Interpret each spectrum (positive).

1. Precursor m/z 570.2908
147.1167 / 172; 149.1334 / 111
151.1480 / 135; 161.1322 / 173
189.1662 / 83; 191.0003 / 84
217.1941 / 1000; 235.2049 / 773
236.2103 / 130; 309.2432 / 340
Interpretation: By mass alone: 161.1322 C12H17+, 151.1480 C11H19+, 147.1167 C11H15+. No formula scored well. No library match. Eluted at 408 s.

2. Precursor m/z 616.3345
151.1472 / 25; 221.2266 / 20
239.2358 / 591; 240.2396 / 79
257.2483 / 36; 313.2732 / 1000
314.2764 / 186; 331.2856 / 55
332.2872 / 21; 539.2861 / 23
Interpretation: Tentative composition C27H54NO12S+. Eluted at 580 s.
Peak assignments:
239.2358: C16H31O+
313.2732: C19H37O3+

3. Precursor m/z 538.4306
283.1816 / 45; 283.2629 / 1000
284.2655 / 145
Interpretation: Tentative composition C28H60NO8+. Eluted at 666 s.
Peak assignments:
283.2629: C18H35O2+

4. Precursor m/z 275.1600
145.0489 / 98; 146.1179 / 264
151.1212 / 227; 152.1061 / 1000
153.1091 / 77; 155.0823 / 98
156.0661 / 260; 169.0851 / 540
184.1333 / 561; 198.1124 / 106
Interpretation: Tentative composition C12H23N2O5+. Class: Carboxylic acids and derivatives. Eluted at 177 s.
Peak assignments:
145.0489: C6H9O4+ (loss of C6H14N2O)
146.1179: C7H16NO2+ (loss of C5H7NO3)
152.1061: C9H14NO+ (loss of C3H9NO4)
169.0851: C9H13O3+ (loss of C3H10N2O2)
184.1333: C10H18NO2+ (loss of C2H5NO3)
198.1124: C10H16NO3+ (loss of C2H7NO2)

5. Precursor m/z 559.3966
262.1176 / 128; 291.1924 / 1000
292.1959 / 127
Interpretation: Tentative composition C32H56NaO6+. Eluted at 550 s.
Peak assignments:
262.1176: C13H19NaO4+•
291.1924: C16H28NaO3+

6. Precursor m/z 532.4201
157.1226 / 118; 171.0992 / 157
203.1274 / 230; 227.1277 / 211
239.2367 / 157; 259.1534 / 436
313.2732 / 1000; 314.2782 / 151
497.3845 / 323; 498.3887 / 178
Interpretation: C29H58NO7+; most likely C29H54O7 as [M+NH4]+. No structure assigned. Eluted at 694 s.
Peak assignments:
157.1226: C9H17O2+
203.1274: C10H19O4+
227.1277: C12H19O4+
239.2367: C16H31O+
259.1534: C13H23O5+
313.2732: C19H37O3+
497.3845: C29H53O6+ (loss of H2O + NH3)
Possible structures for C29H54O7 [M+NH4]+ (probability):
CCCCCCCCCCCCCCCC(=O)OCC(CO)OC(=O)CCCCCCCC(=O)OC (in silico) (0.05)
CCCCCCCCCCCCCCCC(=O)OC(CO)COC(=O)CCCCCCCC(=O)OC (in silico) (0.05)
not listed (0.90)

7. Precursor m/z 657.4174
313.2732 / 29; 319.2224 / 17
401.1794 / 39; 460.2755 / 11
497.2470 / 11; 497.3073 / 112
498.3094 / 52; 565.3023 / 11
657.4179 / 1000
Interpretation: No formula scored well. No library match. Eluted at 626 s.

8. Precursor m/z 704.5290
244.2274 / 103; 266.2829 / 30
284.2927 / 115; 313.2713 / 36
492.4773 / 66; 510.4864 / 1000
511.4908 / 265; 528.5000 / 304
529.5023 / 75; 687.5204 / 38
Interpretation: [M+H]+ of C38H73NO10; a weak lead is Alpha-Galactouronosylceramide II, CCCCCCCCCCCCCCCC(O)C(COC1OC(C(=O)O)C(O)C(O)C1O)NC(=O)C(O)CCCCCCCCCCCC or something close to it. Eluted at 836 s.
Peak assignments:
244.2274: C14H30NO2+
284.2927: C18H38NO+
492.4773: C32H62NO2+
510.4864: C32H64NO3+ (loss of C6H10O7)
Possible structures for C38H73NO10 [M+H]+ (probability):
Alpha-Galactouronosylceramide II, CCCCCCCCCCCCCCCC(O)C(COC1OC(C(=O)O)C(O)C(O)C1O)NC(=O)C(O)CCCCCCCCCCCC (0.44)
not listed (0.56)

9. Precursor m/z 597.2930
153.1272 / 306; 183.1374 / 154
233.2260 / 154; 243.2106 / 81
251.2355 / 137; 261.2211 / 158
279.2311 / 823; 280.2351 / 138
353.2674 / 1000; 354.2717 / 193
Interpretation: By mass alone: 153.1272 C10H17O+. No formula scored well. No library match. Eluted at 499 s.

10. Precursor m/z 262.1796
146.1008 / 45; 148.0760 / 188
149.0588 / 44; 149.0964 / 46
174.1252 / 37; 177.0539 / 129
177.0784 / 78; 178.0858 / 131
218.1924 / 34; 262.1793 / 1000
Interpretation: Tentative composition C16H24NO2+. Eluted at 254 s.
Peak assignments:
148.0760: C9H10NO+ (loss of C7H14O)
149.0588: C9H9O2+ (loss of C7H15N)
149.0964: C10H13O+ (loss of C6H11NO)
177.0784: C10H11NO2+•
178.0858: C10H12NO2+ (loss of C6H12)
262.1793: precursor

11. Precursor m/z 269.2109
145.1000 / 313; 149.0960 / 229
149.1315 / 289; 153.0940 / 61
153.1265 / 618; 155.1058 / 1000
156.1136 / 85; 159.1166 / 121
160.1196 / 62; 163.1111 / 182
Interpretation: Tentative composition C16H29O3+. Eluted at 552 s.
Peak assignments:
145.1000: C11H13+ (loss of C5H16O3)
149.1315: C11H17+ (loss of C5H12O3)
153.1265: C10H17O+ (loss of C6H12O2)
155.1058: C9H15O2+ (loss of C7H14O)

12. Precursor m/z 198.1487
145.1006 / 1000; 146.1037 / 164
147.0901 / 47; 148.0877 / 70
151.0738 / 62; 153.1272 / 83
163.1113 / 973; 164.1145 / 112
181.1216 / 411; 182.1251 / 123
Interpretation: C11H20NO2+; most likely C11H16O2 as [M+NH4]+. No structure assigned. Eluted at 400 s.
Peak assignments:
145.1006: C11H13+ (loss of 2 H2O + NH3)
153.1272: C10H17O+ (loss of CH3NO)
163.1113: C11H15O+ (loss of H2O + NH3)
181.1216: C11H17O2+ (loss of NH3)
Possible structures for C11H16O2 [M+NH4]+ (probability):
Dihydroactinidiolide, CC1(C)CCCC2(C)OC(=O)C=C12 (0.25)
not listed (0.75)

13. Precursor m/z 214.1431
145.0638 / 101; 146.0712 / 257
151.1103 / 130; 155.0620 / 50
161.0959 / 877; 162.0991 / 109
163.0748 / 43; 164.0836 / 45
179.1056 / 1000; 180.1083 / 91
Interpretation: Mass differences fit H2O + NH3 to 179.1056. Tentative formulas, best first: C11H20NO3+ (44% of fragment height). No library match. Eluted at 216 s.

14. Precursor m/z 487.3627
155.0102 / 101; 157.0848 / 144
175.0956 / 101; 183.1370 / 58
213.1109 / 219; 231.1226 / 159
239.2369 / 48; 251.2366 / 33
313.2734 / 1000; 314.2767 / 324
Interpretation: Tentative composition C27H51O7+. Eluted at 612 s.
Peak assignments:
157.0848: C8H13O3+
175.0956: C8H15O4+
183.1370: C11H19O2+
213.1109: C11H17O4+
231.1226: C11H19O5+
239.2369: C16H31O+
313.2734: C19H37O3+ (loss of C8H14O4)

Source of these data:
Sample origin: Synechococcus sp.
Acquired on: maXis
This injection: method: positive mode, MS2, maXis; extract: PPL solid phase extract in 50% methanol; material: algae extract only (Synechococcus)
Project: DOM LCMS Interlab Ring Trial - Lab 10
